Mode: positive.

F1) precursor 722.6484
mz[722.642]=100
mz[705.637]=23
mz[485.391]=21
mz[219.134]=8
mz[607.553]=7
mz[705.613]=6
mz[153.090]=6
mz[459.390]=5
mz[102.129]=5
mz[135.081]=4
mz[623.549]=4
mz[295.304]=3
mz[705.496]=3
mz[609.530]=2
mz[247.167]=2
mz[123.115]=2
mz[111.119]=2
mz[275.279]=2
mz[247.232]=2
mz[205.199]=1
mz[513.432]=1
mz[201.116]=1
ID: Tentative composition C48H84NO3+. This scan alone may not settle the call. tR 10.5 min.

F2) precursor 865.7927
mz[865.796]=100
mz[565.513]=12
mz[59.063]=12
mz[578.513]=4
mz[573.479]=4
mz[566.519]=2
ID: Tentative composition C53H105N2O6+. Another ion of the same compound would help confirm this. tR 10.5 min.

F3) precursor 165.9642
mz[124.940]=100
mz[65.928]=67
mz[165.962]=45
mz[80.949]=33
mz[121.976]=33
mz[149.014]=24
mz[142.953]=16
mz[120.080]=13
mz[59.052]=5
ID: Reads as inorganic or metal-containing ion. Confidence 0.80. tR 10.8 min.

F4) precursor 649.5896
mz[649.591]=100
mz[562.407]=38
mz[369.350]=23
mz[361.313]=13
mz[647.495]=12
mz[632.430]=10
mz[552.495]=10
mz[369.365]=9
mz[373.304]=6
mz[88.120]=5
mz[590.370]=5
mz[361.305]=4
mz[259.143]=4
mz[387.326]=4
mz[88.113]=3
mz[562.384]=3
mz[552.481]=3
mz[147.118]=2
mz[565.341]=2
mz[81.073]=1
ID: Tentative composition C45H77O2+. tR 10.9 min.

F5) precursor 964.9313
mz[964.930]=100 [precursor]
mz[116.143]=74
mz[581.541]=22
mz[579.532]=17 [C37H71O4+]
mz[102.128]=10
mz[116.107]=10
mz[580.550]=9
mz[904.792]=6
mz[871.790]=5
mz[947.689]=5
mz[947.808]=5
mz[601.507]=4
mz[115.086]=3
mz[871.762]=2
ID: Tentative composition C61H122NO6+. This scan alone may not settle the call. Confidence 0.74. tR 11.0 min.

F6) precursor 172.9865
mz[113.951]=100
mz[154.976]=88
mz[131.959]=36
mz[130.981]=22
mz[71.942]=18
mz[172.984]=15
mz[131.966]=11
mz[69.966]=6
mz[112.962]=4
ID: Reads as inorganic or metal-containing ion. Confidence 0.80. tR 11.2 min.

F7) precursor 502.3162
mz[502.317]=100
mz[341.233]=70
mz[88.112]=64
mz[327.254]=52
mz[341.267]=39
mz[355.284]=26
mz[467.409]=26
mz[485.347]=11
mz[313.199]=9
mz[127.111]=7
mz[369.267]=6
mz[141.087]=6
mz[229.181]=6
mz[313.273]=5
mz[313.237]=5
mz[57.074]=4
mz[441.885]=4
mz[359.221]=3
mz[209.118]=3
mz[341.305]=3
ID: Candidate ion formulas, none certain: C29H44NO6+ (score 0.55, explains 77%). If C29H44NO6+: main product ions: 359.221 C22H31O4+, 355.284 C21H39O4+, 341.267 C20H37O4+, 341.233 C19H33O5+, 327.254 C19H35O4+, 313.273 C19H37O3+, 313.237 C18H33O4+, 313.199 C17H29O5+, 229.181 C13H25O3+, 127.111 C8H15O+, 88.112 C5H14N+. tR 11.3 min.

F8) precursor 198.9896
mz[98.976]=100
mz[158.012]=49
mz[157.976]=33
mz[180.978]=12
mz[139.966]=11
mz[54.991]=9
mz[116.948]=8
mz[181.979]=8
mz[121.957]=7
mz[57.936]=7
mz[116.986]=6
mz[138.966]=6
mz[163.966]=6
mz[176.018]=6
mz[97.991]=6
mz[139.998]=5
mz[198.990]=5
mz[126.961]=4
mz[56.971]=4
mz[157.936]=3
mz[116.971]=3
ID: Reads as inorganic or metal-containing ion. Confidence 0.80. tR 11.4 min.

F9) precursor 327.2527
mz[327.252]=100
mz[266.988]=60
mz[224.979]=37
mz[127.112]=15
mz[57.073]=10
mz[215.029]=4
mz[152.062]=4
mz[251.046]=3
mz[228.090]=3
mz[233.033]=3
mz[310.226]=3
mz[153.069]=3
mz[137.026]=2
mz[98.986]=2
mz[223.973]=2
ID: Tentative composition C19H35O4+. This spectrum alone may not be enough to confirm it. tR 11.5 min.

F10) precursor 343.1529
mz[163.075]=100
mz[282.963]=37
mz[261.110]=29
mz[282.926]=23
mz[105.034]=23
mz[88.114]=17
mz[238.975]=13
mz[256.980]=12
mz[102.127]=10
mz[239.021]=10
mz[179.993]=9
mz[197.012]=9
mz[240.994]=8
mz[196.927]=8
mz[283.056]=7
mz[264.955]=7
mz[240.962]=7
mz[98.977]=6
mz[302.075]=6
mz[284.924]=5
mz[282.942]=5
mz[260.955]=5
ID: Likely Di(propylene glycol) dibenzoate, CC(COCC(C)OC(=O)c1ccccc1)OC(=O)c1ccccc1 or a close isomer (C20H22O5, [M+H]+). tR 13.0 min.

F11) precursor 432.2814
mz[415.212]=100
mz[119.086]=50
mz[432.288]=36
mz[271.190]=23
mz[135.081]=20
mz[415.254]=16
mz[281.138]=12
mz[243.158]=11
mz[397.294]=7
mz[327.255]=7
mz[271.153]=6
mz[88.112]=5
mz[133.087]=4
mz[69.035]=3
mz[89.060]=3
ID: Mass differences fit NH3 to 415.254. Small ions: 119.086 C9H11+, 88.112 C5H14N+. tR 13.9 min.

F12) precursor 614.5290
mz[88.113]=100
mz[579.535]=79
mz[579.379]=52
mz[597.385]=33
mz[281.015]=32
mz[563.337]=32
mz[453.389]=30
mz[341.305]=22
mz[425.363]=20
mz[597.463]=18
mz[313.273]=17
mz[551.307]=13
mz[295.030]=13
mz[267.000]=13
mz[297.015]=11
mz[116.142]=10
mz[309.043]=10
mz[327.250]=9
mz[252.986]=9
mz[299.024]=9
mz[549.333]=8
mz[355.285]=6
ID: Tentative composition C36H72NO6+. tR 14.6 min.

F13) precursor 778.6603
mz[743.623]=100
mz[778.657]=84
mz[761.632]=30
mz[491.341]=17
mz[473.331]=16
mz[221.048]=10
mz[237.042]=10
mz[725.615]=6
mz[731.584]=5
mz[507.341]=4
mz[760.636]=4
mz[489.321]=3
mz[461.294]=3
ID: Mass differences fit NH3 to 761.632, H2O + NH3 to 743.623. tR 14.7 min.

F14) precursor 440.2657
mz[440.270]=100 [precursor]
mz[180.979]=74 [C4H5O6S+]
mz[423.245]=65 [C20H39O7S+ (NH3 lost)]
mz[198.991]=57 [C4H7O7S+]
mz[259.937]=36
mz[256.964]=31
mz[71.087]=22 [C5H11+]
mz[88.114]=18
mz[338.969]=16
mz[423.335]=15
mz[311.108]=12
mz[215.965]=10
mz[319.894]=9
mz[113.134]=9 [C8H17+]
mz[57.073]=7
mz[311.121]=6
mz[277.958]=6
mz[113.125]=6
mz[99.006]=5
ID: Tentatively Docusate, CCCCC(CC)COC(=O)CC(C(=O)OCC(CC)CCCC)S(=O)(=O)O or a related isomer (C20H38O7S, [M+NH4]+). Confidence 0.59. tR 14.8 min.
Candidates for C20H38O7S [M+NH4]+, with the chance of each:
- 0.14 Docusate, CCCCC(CC)COC(=O)CC(C(=O)OCC(CC)CCCC)S(=O)(=O)O
- 0.12 1,4-dioctoxy-1,4-dioxobutane-2-sulfonic acid, CCCCCCCCOC(=O)CC(C(=O)OCCCCCCCC)S(=O)(=O)O
- 0.06 1,4-di(octan-3-yloxy)-1,4-dioxobutane-2-sulfonic acid, CCCCCC(CC)OC(=O)CC(C(=O)OC(CC)CCCCC)S(=O)(=O)O
- 0.05 1,4-bis(2-methylheptoxy)-1,4-dioxobutane-2-sulfonic acid, CCCCCC(C)COC(=O)CC(C(=O)OCC(C)CCCCC)S(=O)(=O)O
- 0.03 1,4-di(octan-2-yloxy)-1,4-dioxobutane-2-sulfonic acid, CCCCCCC(C)OC(=O)CC(C(=O)OC(C)CCCCCC)S(=O)(=O)O
- 0.60 something else

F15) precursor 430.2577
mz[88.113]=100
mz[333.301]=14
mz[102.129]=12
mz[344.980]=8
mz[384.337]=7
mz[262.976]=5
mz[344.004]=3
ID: Small ions: 102.129 C6H16N+, 88.113 C5H14N+. tR 15.5 min.

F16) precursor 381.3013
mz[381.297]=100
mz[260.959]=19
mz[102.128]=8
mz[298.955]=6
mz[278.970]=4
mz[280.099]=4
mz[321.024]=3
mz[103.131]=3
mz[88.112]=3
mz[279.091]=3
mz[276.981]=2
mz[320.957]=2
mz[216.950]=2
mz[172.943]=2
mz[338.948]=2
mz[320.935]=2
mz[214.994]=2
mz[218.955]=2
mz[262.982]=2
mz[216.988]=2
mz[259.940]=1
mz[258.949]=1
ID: Small ions: 102.128 C6H16N+, 88.112 C5H14N+. tR 15.7 min.

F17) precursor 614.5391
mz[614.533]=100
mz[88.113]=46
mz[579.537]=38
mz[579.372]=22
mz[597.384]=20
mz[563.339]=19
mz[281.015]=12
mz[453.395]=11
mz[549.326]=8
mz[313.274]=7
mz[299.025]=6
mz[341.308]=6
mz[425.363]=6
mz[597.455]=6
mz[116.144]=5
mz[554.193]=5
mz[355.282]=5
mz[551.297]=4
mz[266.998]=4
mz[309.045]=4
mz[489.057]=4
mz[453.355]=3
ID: Small ions: 116.144 C7H18N+, 88.113 C5H14N+. tR 15.8 min.

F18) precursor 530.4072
mz[355.284]=100 [C21H39O4+ (C8H17NO3 lost)]
mz[369.265]=79 [C21H37O5+ (C8H19NO2 lost)]
mz[327.255]=68 [C19H35O4+]
mz[341.268]=62 [C20H37O4+ (C9H19NO3 lost)]
mz[369.299]=55 [C22H41O4+ (C7H15NO3 lost)]
mz[341.234]=33 [C19H33O5+ (C10H23NO2 lost)]
mz[88.113]=18
mz[513.383]=12 [C29H53O7+ (NH3 lost)]
mz[383.316]=11 [C23H43O4+ (C6H13NO3 lost)]
mz[495.438]=9
mz[155.141]=8
mz[127.111]=7 [C8H15O+]
mz[141.091]=7 [C8H13O2+]
mz[57.072]=7
mz[59.062]=5
mz[102.128]=4
mz[425.360]=4 [C26H49O4+ (C3H7NO3 lost)]
mz[513.361]=3
mz[139.122]=3
ID: Ion C29H56NO7+, likely [M+NH4]+ of C29H52O7; structure open. Confidence 0.74. tR 16.4 min.

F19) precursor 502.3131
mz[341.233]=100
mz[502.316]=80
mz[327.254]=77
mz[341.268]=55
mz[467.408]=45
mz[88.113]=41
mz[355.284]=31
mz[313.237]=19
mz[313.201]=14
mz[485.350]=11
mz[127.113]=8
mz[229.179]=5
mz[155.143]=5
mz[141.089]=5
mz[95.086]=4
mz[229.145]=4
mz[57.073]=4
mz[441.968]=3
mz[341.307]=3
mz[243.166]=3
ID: Candidate ion formulas, none certain: C29H44NO6+ (score 0.14, explains 78%). Small ions: 127.113 C8H15O+, 88.113 C5H14N+. tR 16.7 min.

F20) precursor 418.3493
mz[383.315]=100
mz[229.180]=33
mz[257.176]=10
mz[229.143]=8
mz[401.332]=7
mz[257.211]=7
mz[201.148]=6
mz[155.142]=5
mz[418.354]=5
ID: Candidate ion formulas, none certain: C23H48NO5+ (score 0.21, explains 66%). Mass differences fit H2O + NH3 to 383.315. tR 17.1 min.

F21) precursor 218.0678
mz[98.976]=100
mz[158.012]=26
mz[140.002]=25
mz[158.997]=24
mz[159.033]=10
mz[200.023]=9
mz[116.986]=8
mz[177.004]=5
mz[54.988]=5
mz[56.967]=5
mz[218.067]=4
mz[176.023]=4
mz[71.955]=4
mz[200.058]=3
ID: Likely calcium adduct ion: CaC7H16NO4+. Confidence 0.62. tR 18.0 min.

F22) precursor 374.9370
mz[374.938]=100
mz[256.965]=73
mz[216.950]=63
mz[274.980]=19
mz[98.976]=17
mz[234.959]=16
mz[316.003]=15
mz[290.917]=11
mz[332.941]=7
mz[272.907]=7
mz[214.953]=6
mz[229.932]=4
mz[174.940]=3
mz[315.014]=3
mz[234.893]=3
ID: Reads as inorganic or metal-containing ion. Confidence 0.80. tR 18.1 min.

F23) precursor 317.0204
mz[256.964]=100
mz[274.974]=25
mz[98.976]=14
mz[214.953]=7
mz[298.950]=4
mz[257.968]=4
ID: Reads as inorganic or metal-containing ion. Confidence 0.80. tR 18.2 min.

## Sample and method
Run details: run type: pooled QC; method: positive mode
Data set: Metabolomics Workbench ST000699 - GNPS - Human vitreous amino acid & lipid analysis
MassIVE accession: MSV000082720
